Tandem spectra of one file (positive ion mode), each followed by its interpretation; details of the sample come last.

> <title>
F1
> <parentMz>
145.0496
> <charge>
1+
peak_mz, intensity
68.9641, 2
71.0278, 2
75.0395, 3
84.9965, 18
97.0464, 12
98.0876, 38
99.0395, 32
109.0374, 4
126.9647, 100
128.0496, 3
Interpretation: Ion formula probably C6H9O4+. Some main peaks are unassigned, so the spectrum may be mixed. RT = 9.4 min Collision energy 35.

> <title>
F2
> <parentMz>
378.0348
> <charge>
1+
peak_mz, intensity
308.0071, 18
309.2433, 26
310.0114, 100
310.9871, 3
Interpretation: Reads as inorganic or metal-containing ion. This scan alone may not settle the call. RT = 9.4 min Collision energy 35.

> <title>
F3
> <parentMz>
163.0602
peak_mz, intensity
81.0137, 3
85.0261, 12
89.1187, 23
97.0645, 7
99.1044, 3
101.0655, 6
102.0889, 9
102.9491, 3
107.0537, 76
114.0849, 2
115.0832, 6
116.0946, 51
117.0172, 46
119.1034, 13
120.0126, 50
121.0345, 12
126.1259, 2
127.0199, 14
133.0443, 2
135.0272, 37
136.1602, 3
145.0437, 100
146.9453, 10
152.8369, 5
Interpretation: Ion formula probably C6H11O5+. This ion alone may not settle the call. Some main peaks are unassigned, so the spectrum may be mixed. RT = 9.4 min Collision energy 35.

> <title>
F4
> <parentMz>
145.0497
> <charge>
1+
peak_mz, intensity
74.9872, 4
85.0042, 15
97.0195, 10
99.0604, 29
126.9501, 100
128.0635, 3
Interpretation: Ion formula probably C6H9O4+. Some main peaks are unassigned, so the spectrum may be mixed. RT = 9.4 min Collision energy 35.

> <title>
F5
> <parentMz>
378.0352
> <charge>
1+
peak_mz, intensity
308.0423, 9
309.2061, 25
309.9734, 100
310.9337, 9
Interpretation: Reads as inorganic or metal-containing ion. This scan alone may not settle the call. RT = 9.4 min Collision energy 35.

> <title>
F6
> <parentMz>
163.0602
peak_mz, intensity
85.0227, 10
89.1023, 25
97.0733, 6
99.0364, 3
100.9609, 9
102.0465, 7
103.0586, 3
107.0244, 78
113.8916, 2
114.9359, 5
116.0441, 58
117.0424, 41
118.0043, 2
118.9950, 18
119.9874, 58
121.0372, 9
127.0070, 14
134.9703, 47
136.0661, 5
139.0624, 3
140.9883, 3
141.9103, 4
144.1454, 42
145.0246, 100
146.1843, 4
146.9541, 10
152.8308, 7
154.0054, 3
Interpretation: Ion formula probably C6H11O5+. This ion alone may not settle the call. Some main peaks are unassigned, so the spectrum may be mixed. RT = 9.4 min Collision energy 35.

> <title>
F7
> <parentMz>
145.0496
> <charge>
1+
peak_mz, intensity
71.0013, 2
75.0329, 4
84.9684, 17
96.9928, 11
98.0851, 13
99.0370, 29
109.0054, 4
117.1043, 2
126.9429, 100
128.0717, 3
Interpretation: Ion formula probably C6H9O4+. This scan alone may not settle the call. Some main peaks are unassigned, so the spectrum may be mixed. RT = 9.5 min Collision energy 35.

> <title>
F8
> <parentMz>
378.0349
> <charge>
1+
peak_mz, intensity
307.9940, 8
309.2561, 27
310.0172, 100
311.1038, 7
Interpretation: Reads as inorganic or metal-containing ion. This scan alone may not settle the call. RT = 9.5 min Collision energy 35.

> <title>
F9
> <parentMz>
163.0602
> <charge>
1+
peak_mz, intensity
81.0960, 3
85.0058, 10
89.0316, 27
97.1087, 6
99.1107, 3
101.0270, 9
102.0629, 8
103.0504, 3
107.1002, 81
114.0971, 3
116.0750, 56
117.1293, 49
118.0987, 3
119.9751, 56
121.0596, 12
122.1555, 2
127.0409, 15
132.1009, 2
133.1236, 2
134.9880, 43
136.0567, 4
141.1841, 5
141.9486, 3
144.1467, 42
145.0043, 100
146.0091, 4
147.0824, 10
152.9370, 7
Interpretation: Ion formula probably C6H11O5+. This ion alone may not settle the call. Some main peaks are unassigned, so the spectrum may be mixed. RT = 9.5 min Collision energy 35.

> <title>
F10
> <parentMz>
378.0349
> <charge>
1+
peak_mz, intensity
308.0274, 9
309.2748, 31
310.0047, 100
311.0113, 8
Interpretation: Reads as inorganic or metal-containing ion. This scan alone may not settle the call. RT = 9.5 min Collision energy 35.

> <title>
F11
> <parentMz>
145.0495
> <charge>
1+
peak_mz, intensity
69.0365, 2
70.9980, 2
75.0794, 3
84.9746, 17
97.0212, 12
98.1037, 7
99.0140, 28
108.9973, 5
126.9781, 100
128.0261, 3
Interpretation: Ion formula probably C6H9O4+. This scan alone may not settle the call. Some main peaks are unassigned, so the spectrum may be mixed. RT = 9.5 min Collision energy 35.

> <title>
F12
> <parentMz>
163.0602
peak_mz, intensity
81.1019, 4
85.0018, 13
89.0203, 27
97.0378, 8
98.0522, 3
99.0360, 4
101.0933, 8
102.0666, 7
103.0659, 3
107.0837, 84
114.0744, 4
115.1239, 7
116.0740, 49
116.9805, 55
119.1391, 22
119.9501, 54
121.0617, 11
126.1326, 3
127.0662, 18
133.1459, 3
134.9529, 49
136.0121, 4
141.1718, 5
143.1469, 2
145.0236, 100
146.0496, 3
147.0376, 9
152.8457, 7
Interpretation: Ion formula probably C6H11O5+. This ion alone may not settle the call. Some main peaks are unassigned, so the spectrum may be mixed. RT = 9.5 min Collision energy 35.

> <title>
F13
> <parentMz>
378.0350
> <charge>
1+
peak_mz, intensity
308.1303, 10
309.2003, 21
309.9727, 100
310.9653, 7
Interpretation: Reads as inorganic or metal-containing ion. This scan alone may not settle the call. RT = 9.5 min Collision energy 35.

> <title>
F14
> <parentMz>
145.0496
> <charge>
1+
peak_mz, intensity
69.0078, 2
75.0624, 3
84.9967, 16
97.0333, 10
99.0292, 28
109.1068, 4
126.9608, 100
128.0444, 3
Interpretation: Ion formula C6H9O4+; adduct and structure open. This scan alone may not settle the call. Some main peaks are unassigned, so the spectrum may be mixed. RT = 9.5 min Collision energy 35.

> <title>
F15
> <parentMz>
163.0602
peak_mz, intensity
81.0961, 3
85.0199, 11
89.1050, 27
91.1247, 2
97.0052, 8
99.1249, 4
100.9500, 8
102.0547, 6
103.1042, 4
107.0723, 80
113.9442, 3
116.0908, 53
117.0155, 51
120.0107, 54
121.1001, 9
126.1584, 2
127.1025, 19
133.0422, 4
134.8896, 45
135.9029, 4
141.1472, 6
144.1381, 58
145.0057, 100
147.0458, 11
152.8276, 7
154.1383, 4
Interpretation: Ion formula probably C6H11O5+. This ion alone may not settle the call. Some main peaks are unassigned, so the spectrum may be mixed. RT = 9.5 min Collision energy 35.

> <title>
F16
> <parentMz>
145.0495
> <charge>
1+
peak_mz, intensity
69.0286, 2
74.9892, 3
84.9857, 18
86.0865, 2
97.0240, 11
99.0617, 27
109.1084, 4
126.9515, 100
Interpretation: Ion formula probably C6H9O4+. This scan alone may not settle the call. Some main peaks are unassigned, so the spectrum may be mixed. RT = 9.6 min Collision energy 35.

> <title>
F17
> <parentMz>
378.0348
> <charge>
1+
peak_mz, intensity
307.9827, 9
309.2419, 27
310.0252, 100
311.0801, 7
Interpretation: Reads as inorganic or metal-containing ion. This scan alone may not settle the call. RT = 9.6 min Collision energy 35.

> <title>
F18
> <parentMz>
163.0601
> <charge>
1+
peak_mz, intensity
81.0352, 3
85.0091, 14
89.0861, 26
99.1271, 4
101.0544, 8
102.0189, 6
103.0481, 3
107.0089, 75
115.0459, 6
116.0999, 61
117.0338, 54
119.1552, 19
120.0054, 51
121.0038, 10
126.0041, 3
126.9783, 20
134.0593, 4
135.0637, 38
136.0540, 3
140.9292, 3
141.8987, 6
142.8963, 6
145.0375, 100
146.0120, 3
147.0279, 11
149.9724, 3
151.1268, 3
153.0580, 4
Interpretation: Ion formula probably C6H11O5+. This ion alone may not settle the call. Some main peaks are unassigned, so the spectrum may be mixed. RT = 9.6 min Collision energy 35.

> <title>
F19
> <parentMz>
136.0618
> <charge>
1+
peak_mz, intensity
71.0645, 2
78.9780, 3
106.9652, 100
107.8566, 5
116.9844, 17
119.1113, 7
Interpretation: Ion formula probably C5H6N5+. Some main peaks are unassigned, so the spectrum may be mixed. RT = 9.6 min Collision energy 35.

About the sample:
Listed for the study as a whole: Jatropha curcas, blank sample
Acquired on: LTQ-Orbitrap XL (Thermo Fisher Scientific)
Sample: tissue: fruit; isolate: KDRI2022_SE15_JC0003; dev stage: stage 3; organism: Jatropha curcas
Data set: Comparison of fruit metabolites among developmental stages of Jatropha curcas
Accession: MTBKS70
